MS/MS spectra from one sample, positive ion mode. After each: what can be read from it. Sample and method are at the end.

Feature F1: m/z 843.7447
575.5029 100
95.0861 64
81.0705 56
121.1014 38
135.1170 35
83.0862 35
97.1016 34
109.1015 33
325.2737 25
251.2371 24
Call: The ion is C54H99O6+. (p = 0.90). RT 1836 s.
Annotated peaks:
  81.0705 C6H9+
  83.0862 C6H11+
  95.0861 C7H11+
  97.1016 C7H13+
  109.1015 C8H13+
  121.1014 C9H13+
  135.1170 C10H15+
  251.2371 C17H31O+

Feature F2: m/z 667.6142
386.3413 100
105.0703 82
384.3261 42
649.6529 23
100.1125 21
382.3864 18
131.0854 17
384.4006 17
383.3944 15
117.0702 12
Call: By mass alone: 117.0702 C9H9+, 105.0703 C8H9+, 100.1125 C6H14N+. Formula: undetermined. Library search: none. RT 1839 s.

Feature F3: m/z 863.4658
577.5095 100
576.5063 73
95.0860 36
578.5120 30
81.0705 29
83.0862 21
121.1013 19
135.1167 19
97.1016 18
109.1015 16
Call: By mass alone: 121.1013 C9H13+, 109.1015 C8H13+, 97.1016 C7H13+, 95.0860 C7H11+, 83.0862 C6H11+, 81.0705 C6H9+. Formula: undetermined. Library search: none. RT 1840 s.

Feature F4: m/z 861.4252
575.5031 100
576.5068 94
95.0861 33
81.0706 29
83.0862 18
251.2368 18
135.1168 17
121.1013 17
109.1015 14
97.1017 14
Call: By mass alone: 135.1168 C10H15+, 121.1013 C9H13+, 109.1015 C8H13+, 97.1017 C7H13+, 95.0861 C7H11+, 83.0862 C6H11+, 81.0706 C6H9+. Formula: undetermined. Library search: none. RT 1841 s.

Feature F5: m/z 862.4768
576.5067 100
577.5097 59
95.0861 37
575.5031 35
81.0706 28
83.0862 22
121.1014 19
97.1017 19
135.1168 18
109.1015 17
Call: By mass alone: 135.1168 C10H15+, 121.1014 C9H13+, 109.1015 C8H13+, 97.1017 C7H13+, 95.0861 C7H11+, 83.0862 C6H11+, 81.0706 C6H9+. Formula: undetermined. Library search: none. RT 1842 s.

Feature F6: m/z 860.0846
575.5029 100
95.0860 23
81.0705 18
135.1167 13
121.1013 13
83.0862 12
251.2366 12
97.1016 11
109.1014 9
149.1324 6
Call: By mass alone: 121.1013 C9H13+, 109.1014 C8H13+, 97.1016 C7H13+, 95.0860 C7H11+, 83.0862 C6H11+, 81.0705 C6H9+. Formula: undetermined. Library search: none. RT 1843 s.

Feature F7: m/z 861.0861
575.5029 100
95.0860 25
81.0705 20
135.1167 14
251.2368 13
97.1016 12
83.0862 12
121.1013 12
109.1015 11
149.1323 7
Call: By mass alone: 121.1013 C9H13+, 109.1015 C8H13+, 97.1016 C7H13+, 95.0860 C7H11+, 83.0862 C6H11+, 81.0705 C6H9+. Formula: undetermined. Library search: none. RT 1843 s.

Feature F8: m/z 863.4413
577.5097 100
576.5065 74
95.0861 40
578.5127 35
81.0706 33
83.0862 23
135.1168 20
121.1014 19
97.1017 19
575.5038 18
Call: By mass alone: 135.1168 C10H15+, 121.1014 C9H13+, 97.1017 C7H13+, 95.0861 C7H11+, 83.0862 C6H11+, 81.0706 C6H9+. Formula: undetermined. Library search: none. RT 1843 s.

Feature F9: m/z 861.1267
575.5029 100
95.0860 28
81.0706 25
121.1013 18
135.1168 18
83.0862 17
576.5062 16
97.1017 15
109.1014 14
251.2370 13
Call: By mass alone: 135.1168 C10H15+, 121.1013 C9H13+, 109.1014 C8H13+, 97.1017 C7H13+, 95.0860 C7H11+, 83.0862 C6H11+, 81.0706 C6H9+. Formula: undetermined. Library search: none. RT 1844 s.

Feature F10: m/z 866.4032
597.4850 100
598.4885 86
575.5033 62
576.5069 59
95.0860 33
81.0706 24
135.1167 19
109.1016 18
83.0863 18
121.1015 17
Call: By mass alone: 121.1015 C9H13+, 109.1016 C8H13+, 95.0860 C7H11+, 83.0863 C6H11+, 81.0706 C6H9+. Formula: undetermined. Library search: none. RT 1845 s.

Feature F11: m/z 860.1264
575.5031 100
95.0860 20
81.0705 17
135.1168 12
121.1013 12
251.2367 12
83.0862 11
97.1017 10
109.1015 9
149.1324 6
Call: By mass alone: 135.1168 C10H15+, 121.1013 C9H13+, 109.1015 C8H13+, 97.1017 C7H13+, 95.0860 C7H11+, 83.0862 C6H11+, 81.0705 C6H9+. Formula: undetermined. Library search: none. RT 1846 s.

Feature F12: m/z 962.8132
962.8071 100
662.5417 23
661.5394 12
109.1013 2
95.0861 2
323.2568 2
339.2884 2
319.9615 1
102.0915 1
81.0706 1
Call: By mass alone: 109.1013 C8H13+, 102.0915 C5H12NO+, 95.0861 C7H11+, 81.0706 C6H9+. Formula: undetermined. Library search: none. RT 1846 s.

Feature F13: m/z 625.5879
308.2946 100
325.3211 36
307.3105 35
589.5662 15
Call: The ion is C38H77N2O4+. RT 1847 s.

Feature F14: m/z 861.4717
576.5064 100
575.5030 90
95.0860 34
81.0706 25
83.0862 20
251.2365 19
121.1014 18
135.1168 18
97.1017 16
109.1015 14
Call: By mass alone: 135.1168 C10H15+, 121.1014 C9H13+, 109.1015 C8H13+, 97.1017 C7H13+, 95.0860 C7H11+, 83.0862 C6H11+, 81.0706 C6H9+. Formula: undetermined. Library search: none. RT 1848 s.

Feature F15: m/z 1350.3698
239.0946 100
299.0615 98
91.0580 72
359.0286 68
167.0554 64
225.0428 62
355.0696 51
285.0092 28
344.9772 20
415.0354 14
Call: Likely siloxane background ion. (p = 0.95). RT 1849 s.

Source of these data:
Sample origin: Homo sapiens
Acquired on: Exactive (Thermo Scientific)
Run details: strain: HepG2; material: hepatoma cells; treatment: untreated control; extract: chloroform/methanol
Dataset: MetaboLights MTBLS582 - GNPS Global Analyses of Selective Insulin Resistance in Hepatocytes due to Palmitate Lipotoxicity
Tags: Homo sapiens
